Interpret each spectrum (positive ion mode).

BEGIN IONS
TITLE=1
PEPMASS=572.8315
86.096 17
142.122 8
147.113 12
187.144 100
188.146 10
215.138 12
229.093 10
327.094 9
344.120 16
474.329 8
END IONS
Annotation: Small ions: 86.096 C5H12N+. Formula: undetermined. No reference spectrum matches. tR 3.6 min.

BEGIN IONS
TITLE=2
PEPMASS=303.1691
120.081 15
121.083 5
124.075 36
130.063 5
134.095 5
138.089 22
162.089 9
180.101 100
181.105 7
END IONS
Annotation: Best ion formula, uncertain: C17H23N2O3+. (p = 0.53). tR 3.7 min.
Peak formulas, by exact mass: 120.081 = C8H10N+; 124.075 = C7H10NO+; 134.095 = C9H12N+; 162.089 = C10H12NO+; 180.101 = C10H14NO2+

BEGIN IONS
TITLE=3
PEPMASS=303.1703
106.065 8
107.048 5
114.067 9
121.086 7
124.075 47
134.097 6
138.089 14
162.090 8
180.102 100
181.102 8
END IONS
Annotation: Best ion formula, uncertain: C17H23N2O3+. (p = 0.53). tR 3.7 min.
Peak formulas, by exact mass: 106.065 = C7H8N+; 107.048 = C7H7O+; 121.086 = C5H13O3+; 124.075 = C7H10NO+; 162.090 = C10H12NO+; 180.102 = C10H14NO2+

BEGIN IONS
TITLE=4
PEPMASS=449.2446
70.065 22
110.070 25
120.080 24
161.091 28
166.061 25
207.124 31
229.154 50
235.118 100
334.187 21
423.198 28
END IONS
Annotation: Likely magnesium adduct ion: MgC17H37N4O8+. (p = 0.81). tR 3.7 min.

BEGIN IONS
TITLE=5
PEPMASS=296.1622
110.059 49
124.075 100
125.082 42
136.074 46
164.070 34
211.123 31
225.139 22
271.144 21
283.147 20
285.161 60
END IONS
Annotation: Formula: undetermined. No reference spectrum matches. tR 4.3 min.

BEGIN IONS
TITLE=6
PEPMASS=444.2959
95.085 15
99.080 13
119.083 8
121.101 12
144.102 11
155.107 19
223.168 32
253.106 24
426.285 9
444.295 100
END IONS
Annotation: Best ion formula, uncertain: C23H42NO7+. A better scan would help confirm this. (p = 0.78). tR 4.3 min.
Peak formulas, by exact mass: 95.085 = C7H11+; 99.080 = C6H11O+; 121.101 = C9H13+; 144.102 = C7H14NO2+; 223.168 = C14H23O2+; 444.295 = C23H42NO7+ precursor

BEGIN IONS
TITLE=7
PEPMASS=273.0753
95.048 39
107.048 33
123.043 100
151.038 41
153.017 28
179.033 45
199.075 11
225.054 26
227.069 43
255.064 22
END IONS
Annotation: [M+H]+ of C15H12O5; best candidate, uncertain: BIDD:ER0071, O=C1c2c(O)cc(O)cc2OCC1c1ccc(O)cc1. Class: Isoflavonoids. (p = 0.52). tR 4.4 min.
Possible structures for C15H12O5 [M+H]+ (probability): BIDD:ER0071, O=C1c2c(O)cc(O)cc2OCC1c1ccc(O)cc1 (52%); 6-Hydroxydihydrodaidzein, O=C1c2cc(O)c(O)cc2OCC1c1ccc(O)cc1 (18%); 8-Hydroxydihydrodaidzein, O=C1c2ccc(O)c(O)c2OCC1c1ccc(O)cc1 (5%); 7,8-dihydroxy-3-(4-hydroxyphenyl)-3,4-dihydrochromen-2-one, O=C1Oc2c(ccc(O)c2O)CC1c1ccc(O)cc1 (4%); something else (21%)
Peak formulas, by exact mass: 95.048 = C6H7O+; 107.048 = C7H7O+; 123.043 = C7H7O2+; 151.038 = C8H7O3+; 153.017 = C7H5O4+; 179.033 = C9H7O4+ loss of C6H6O; 199.075 = C13H11O2+ loss of C2H2O3; 225.054 = C14H9O3+ loss of CH4O2; 227.069 = C14H11O3+ loss of CH2O2; 255.064 = C15H11O4+ loss of H2O

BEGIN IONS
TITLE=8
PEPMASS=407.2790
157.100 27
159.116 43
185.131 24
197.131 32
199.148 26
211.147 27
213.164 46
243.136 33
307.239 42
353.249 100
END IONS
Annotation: Likely 3-alpha-7-beta-12-keto, CC(CCC(=O)O)C1CCC2C3C(O)CC4CC(O)CCC4(C)C3CC(=O)C12C (C24H38O5, [M+H]+). Class: Steroids and steroid derivatives. (p = 0.77). tR 4.6 min.
Possible structures for C24H38O5 [M+H]+ (probability): 3-alpha-7-beta-12-keto, CC(CCC(=O)O)C1CCC2C3C(O)CC4CC(O)CCC4(C)C3CC(=O)C12C (77%); CC(CCC(=O)O)C1CC(=O)C2C3CCC4CC(O)CCC4(C)C3CC(O)C12C (3%); something else (20%)
Peak formulas, by exact mass: 157.100 = C12H13+; 159.116 = C12H15+; 185.131 = C14H17+; 197.131 = C15H17+; 199.148 = C15H19+; 211.147 = C16H19+; 307.239 = C23H31+

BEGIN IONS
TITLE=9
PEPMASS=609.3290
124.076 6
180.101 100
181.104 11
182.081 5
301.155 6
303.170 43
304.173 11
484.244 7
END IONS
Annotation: Likely formula C33H44N4O7 ([M+H]+, ion C33H45N4O7+). Class: Tetrapyrroles and derivatives. (p = 0.87). tR 4.6 min.
Possible structures for C33H44N4O7 [M+H]+ (probability): CCC1=C(C)C(Cc2[nH]c(Cc3[nH]c(CC4NC(=O)C(C)=C4CCO)c(C)c3CCC(=O)O)c(CCC(=O)O)c2C)NC1=O (30%); CC=C1C(=O)NC(Cc2[nH]c(Cc3[nH]c(=CC4NC(=O)C(C)C4CC)c(=CO)c3CCC(=O)O)c(CCC(=O)O)c2C)C1C (4%); CCC1C(=O)NC(Cc2[nH]c(Cc3[nH]c(C=C4NC(=O)C(C)C4CC)c(C)c3CCC(=O)O)c(CCC(=O)O)c2C)C1=CO (4%); something else (62%)
Peak formulas, by exact mass: 124.076 = C7H10NO+; 180.101 = C10H14NO2+; 182.081 = C9H12NO3+; 303.170 = C17H23N2O3+

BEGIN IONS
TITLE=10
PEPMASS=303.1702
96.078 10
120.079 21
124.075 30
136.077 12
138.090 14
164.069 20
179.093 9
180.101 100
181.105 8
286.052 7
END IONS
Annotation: Best ion formula, uncertain: C17H23N2O3+. (p = 0.53). tR 4.6 min.
Peak formulas, by exact mass: 120.079 = C8H10N+; 124.075 = C7H10NO+; 138.090 = C8H12NO+; 164.069 = C9H10NO2+; 180.101 = C10H14NO2+

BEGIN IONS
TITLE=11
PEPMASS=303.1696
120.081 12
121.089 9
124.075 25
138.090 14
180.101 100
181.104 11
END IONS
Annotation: Best ion formula, uncertain: C17H23N2O3+. (p = 0.53). tR 4.6 min.
Peak formulas, by exact mass: 120.081 = C8H10N+; 124.075 = C7H10NO+; 138.090 = C8H12NO+; 180.101 = C10H14NO2+

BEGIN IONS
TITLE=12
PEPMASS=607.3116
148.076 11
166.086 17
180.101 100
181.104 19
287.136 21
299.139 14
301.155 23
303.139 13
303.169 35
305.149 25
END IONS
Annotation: Best ion formula, uncertain: C33H43N4O7+. Class: Tetrapyrroles and derivatives. (p = 0.82). tR 4.9 min.
Peak formulas, by exact mass: 166.086 = C9H12NO2+; 180.101 = C10H14NO2+; 287.136 = C16H19N2O3+; 303.169 = C17H23N2O3+; 305.149 = C16H21N2O4+

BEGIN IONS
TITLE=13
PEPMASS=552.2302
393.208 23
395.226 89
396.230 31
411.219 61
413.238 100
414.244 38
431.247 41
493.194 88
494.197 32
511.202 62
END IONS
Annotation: Formula: undetermined. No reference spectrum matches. tR 5.0 min.

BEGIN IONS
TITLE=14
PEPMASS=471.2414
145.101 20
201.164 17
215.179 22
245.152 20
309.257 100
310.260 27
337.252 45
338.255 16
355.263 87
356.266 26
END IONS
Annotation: Likely formula C24H38O7S ([M+H]+, ion C24H39O7S+). Class: Steroids and steroid derivatives. (p = 0.85). tR 5.1 min.
Possible structures for C24H38O7S [M+H]+ (probability): CC(CCC(=O)O)C1CCC2C3CCC4CC(OS(=O)(=O)O)CCC4(C)C3CC(=O)C12C (in silico) (13%); something else (87%)
Peak formulas, by exact mass: 145.101 = C11H13+; 201.164 = C15H21+; 215.179 = C16H23+; 245.152 = C16H21O2+; 337.252 = C21H37OS+; 355.263 = C21H39O2S+

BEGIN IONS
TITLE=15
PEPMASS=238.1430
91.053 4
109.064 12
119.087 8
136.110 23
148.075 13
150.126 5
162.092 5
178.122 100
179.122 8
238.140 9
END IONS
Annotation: Likely formula C13H19NO3 ([M+H]+, ion C13H20NO3+). (p = 0.85). tR 5.1 min.
Peak formulas, by exact mass: 91.053 = C7H7+; 109.064 = C7H9O+; 136.110 = C9H14N+; 148.075 = C9H10NO+ loss of C4H10O2; 150.126 = C10H16N+ loss of C3H4O3; 178.122 = C11H16NO+ loss of C2H4O2; 238.140 = C13H20NO3+ precursor

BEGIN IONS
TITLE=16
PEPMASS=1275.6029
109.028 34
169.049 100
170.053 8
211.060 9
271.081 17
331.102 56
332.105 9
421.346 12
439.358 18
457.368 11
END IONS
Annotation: Likely Soyasaponin Af, CC(=O)OCC1OC(OC2C(O)COC(OC3C(O)C(C)(C)CC4C5=CCC6C7(C)CCC(OC8OC(C(=O)O)C(O)C(O)C8OC8OC(CO)C(O)C(O)C8O)C(C)(CO)C7CCC6(C)C5(C)CCC43C)C2O)C(OC(C)=O)C(OC(C)=O)C1OC(C)=O or a close isomer (C61H94O28, [M+H]+). Class: Organooxygen compounds. (p = 0.78). tR 5.2 min.
Possible structures for C61H94O28 [M+H]+ (probability): Soyasaponin Af, CC(=O)OCC1OC(OC2C(O)COC(OC3C(O)C(C)(C)CC4C5=CCC6C7(C)CCC(OC8OC(C(=O)O)C(O)C(O)C8OC8OC(CO)C(O)C(O)C8O)C(C)(CO)C7CCC6(C)C5(C)CCC43C)C2O)C(OC(C)=O)C(OC(C)=O)C1OC(C)=O (78%); something else (22%)
Peak formulas, by exact mass: 109.028 = C6H5O2+; 169.049 = C8H9O4+; 211.060 = C10H11O5+; 271.081 = C12H15O7+; 331.102 = C14H19O9+; 421.346 = C30H45O+

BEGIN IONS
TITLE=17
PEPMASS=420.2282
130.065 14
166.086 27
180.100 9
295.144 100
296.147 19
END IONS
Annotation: Best ion formula, uncertain: C25H30N3O3+. (p = 0.61). tR 5.2 min.
Peak formulas, by exact mass: 130.065 = C9H8N+; 166.086 = C9H12NO2+; 180.100 = C10H14NO2+; 295.144 = C18H19N2O2+

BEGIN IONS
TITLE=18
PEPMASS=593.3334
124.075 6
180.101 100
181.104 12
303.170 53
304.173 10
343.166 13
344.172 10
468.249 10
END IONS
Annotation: [M+H]+ of C33H44N4O6; best candidate, uncertain: Urobilinogen, CCC1=C(C)C(Cc2[nH]c(Cc3[nH]c(CC4NC(=O)C(C)=C4CC)c(C)c3CCC(=O)O)c(CCC(=O)O)c2C)NC1=O. Class: Tetrapyrroles and derivatives. (p = 0.69). tR 5.4 min.
Possible structures for C33H44N4O6 [M+H]+ (probability): Urobilinogen, CCC1=C(C)C(Cc2[nH]c(Cc3[nH]c(CC4NC(=O)C(C)=C4CC)c(C)c3CCC(=O)O)c(CCC(=O)O)c2C)NC1=O (69%); CCC1=C(C)C(Cc2[nH]c(Cc3[nH]c(CC4NC(=O)C(CC)=C4C)c(C)c3CCC(=O)O)c(CCC(=O)O)c2C)NC1=O (6%); something else (25%)
Peak formulas, by exact mass: 124.075 = C7H10NO+; 180.101 = C10H14NO2+; 303.170 = C17H23N2O3+; 344.172 = C22H22N3O+

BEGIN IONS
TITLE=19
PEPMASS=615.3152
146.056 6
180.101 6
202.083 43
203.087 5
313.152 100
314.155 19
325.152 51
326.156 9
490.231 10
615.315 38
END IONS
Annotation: Likely Urobilinogen, CCC1=C(C)C(Cc2[nH]c(Cc3[nH]c(CC4NC(=O)C(C)=C4CC)c(C)c3CCC(=O)O)c(CCC(=O)O)c2C)NC1=O (C33H44N4O6, [M+Na]+). Class: Tetrapyrroles and derivatives. (p = 0.72). tR 5.4 min.
Possible structures for C33H44N4O6 [M+Na]+ (probability): Urobilinogen, CCC1=C(C)C(Cc2[nH]c(Cc3[nH]c(CC4NC(=O)C(C)=C4CC)c(C)c3CCC(=O)O)c(CCC(=O)O)c2C)NC1=O (72%); CCC1=C(C)C(Cc2[nH]c(Cc3[nH]c(CC4NC(=O)C(CC)=C4C)c(C)c3CCC(=O)O)c(CCC(=O)O)c2C)NC1=O (8%); something else (20%)
Peak formulas, by exact mass: 146.056 = C7H9NNaO+; 180.101 = C10H14NO2+; 202.083 = C10H13NNaO2+; 615.315 = C33H44N4NaO6+ precursor

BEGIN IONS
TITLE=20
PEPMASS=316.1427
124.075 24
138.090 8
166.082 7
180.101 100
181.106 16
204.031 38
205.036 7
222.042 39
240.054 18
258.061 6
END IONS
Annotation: Likely calcium adduct ion: CaC13H26NO5+. (p = 0.51). tR 5.5 min.

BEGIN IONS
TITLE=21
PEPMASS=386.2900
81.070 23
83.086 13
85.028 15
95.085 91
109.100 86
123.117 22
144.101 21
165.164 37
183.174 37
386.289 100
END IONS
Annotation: Likely formula C21H39NO5 ([M+H]+, ion C21H40NO5+). (p = 0.85). tR 5.5 min.
Peak formulas, by exact mass: 81.070 = C6H9+; 83.086 = C6H11+; 85.028 = C4H5O2+; 95.085 = C7H11+; 109.100 = C8H13+; 123.117 = C9H15+; 144.101 = C7H14NO2+; 165.164 = C12H21+; 183.174 = C12H23O+; 386.289 = C21H40NO5+ precursor

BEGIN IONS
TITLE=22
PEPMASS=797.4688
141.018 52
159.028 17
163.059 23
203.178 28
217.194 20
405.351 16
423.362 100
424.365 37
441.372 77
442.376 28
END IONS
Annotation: [M+H]+ of C42H68O14; a weak lead is Soyasaponin III, CC1(C)CC(O)C2(C)CCC3(C)C(=CCC4C5(C)CCC(OC6OC(C(=O)O)C(O)C(O)C6OC6OC(CO)C(O)C(O)C6O)C(C)(CO)C5CCC43C)C2C1 or something close to it. Class: Prenol lipids. (p = 0.69). tR 5.5 min.
Possible structures for C42H68O14 [M+H]+ (probability): Soyasaponin III, CC1(C)CC(O)C2(C)CCC3(C)C(=CCC4C5(C)CCC(OC6OC(C(=O)O)C(O)C(O)C6OC6OC(CO)C(O)C(O)C6O)C(C)(CO)C5CCC43C)C2C1 (69%); CC1(C)CC2C3=CCC4C5(C)CCC(OC6OC(C(=O)O)C(O)C(O)C6OC6OC(CO)C(O)C(O)C6O)C(C)(CO)C5CCC4(C)C3(C)CCC2(C)CC1O (7%); something else (24%)
Peak formulas, by exact mass: 141.018 = C6H5O4+; 159.028 = C6H7O5+; 163.059 = C6H11O5+; 203.178 = C15H23+; 217.194 = C16H25+; 405.351 = C30H45+; 423.362 = C30H47O+; 441.372 = C30H49O2+

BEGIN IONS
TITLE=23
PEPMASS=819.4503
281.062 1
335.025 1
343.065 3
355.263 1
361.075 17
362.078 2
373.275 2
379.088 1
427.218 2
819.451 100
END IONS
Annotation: [M+Na]+ of C42H68O14; a weak lead is Soyasaponin III, CC1(C)CC(O)C2(C)CCC3(C)C(=CCC4C5(C)CCC(OC6OC(C(=O)O)C(O)C(O)C6OC6OC(CO)C(O)C(O)C6O)C(C)(CO)C5CCC43C)C2C1 or something close to it. Class: Prenol lipids. (p = 0.55). tR 5.5 min.
Possible structures for C42H68O14 [M+Na]+ (probability): Soyasaponin III, CC1(C)CC(O)C2(C)CCC3(C)C(=CCC4C5(C)CCC(OC6OC(C(=O)O)C(O)C(O)C6OC6OC(CO)C(O)C(O)C6O)C(C)(CO)C5CCC43C)C2C1 (55%); CC1(C)CC2C3=CCC4C5(C)CCC(OC6OC(C(=O)O)C(O)C(O)C6OC6OC(CO)C(O)C(O)C6O)C(C)(CO)C5CCC4(C)C3(C)CCC2(C)CC1O (6%); CC1(C)CCC2(CO)C(O)CC3(C)C(=CCC4C5(C)CCC(OC6OC(C(=O)O)C(O)C(O)C6OC6OC(CO)C(O)C(O)C6O)C(C)(C)C5CCC43C)C2C1 (6%); something else (33%)
Peak formulas, by exact mass: 343.065 = C14H15O10+; 355.263 = C24H35O2+; 361.075 = C14H17O11+; 819.451 = C42H68NaO14+ precursor

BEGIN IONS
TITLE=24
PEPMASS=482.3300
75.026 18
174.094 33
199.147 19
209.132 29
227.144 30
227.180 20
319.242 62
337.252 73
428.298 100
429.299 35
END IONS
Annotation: [M+H]+ of C27H47NO4S; best candidate, uncertain: CSCCNC(=O)CCC(C)C1CCC2C3C(O)CC4CC(O)CCC4(C)C3CC(O)C12C. Class: Steroids and steroid derivatives. (p = 0.51). tR 5.6 min.
Possible structures for C27H47NO4S [M+H]+ (probability): CSCCNC(=O)CCC(C)C1CCC2C3C(O)CC4CC(O)CCC4(C)C3CC(O)C12C (51%); CSCCNC(=O)CCC(C)C1CCC2C3C(O)C(O)C4CC(O)CCC4(C)C3CCC12C (9%); something else (40%)
Peak formulas, by exact mass: 75.026 = C3H7S+; 174.094 = C8H16NOS+; 199.147 = C15H19+; 209.132 = C16H17+; 227.180 = C14H27S+; 428.298 = C27H42NOS+ loss of 3 H2O

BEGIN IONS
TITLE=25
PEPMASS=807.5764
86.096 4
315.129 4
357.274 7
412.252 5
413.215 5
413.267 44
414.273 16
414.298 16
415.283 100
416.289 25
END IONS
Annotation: Best ion formula, uncertain: C48H80NaO8+. A better scan would help confirm this. (p = 0.73). tR 5.6 min.
Peak formulas, by exact mass: 357.274 = C22H38NaO2+; 413.267 = C26H37O4+; 415.283 = C26H39O4+

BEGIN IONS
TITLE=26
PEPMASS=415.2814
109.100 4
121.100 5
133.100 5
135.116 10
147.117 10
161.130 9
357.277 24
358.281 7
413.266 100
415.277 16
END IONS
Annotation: Ion formula C24H40NaO4+; adduct and structure open. tR 5.8 min.

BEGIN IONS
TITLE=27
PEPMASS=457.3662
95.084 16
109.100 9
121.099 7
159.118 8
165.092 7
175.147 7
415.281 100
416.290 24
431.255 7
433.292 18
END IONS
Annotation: Best ion formula, uncertain: C30H49O3+. A better scan would help confirm this. Much of the strong signal is not assigned to this ion. tR 6.1 min.

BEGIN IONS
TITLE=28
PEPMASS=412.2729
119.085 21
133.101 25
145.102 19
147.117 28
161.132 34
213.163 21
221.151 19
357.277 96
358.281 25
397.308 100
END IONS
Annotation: Small ions: 161.132 C12H17+, 133.101 C10H13+, 119.085 C9H11+. Formula: undetermined. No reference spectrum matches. tR 6.2 min.

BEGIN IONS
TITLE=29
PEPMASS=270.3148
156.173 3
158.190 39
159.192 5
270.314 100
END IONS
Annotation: Likely Dimethyldioctylammonium, CCCCCCCC[N+](C)(C)CCCCCCCC (C18H40N, [M]+). Class: Organonitrogen compounds. (p = 0.83). tR 6.2 min.
Possible structures for C18H40N [M]+ (probability): Dimethyldioctylammonium, CCCCCCCC[N+](C)(C)CCCCCCCC (83%); something else (17%)
Peak formulas, by exact mass: 156.173 = C10H22N+; 158.190 = C10H24N+; 270.314 = C18H40N+ precursor

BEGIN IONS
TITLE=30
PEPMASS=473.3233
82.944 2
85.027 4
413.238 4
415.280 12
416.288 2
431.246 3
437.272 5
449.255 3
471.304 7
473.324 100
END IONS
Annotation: Likely formula C27H46O5 ([M+Na]+, ion C27H46NaO5+). tR 6.2 min.

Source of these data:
Organism: Acinonyx jubatus
Mass spectrometer: maXis
Sample metadata: method: C18 positive ESI maXis; treatment: original diet (Special Beef); health: unhealthy; material: feces
Project: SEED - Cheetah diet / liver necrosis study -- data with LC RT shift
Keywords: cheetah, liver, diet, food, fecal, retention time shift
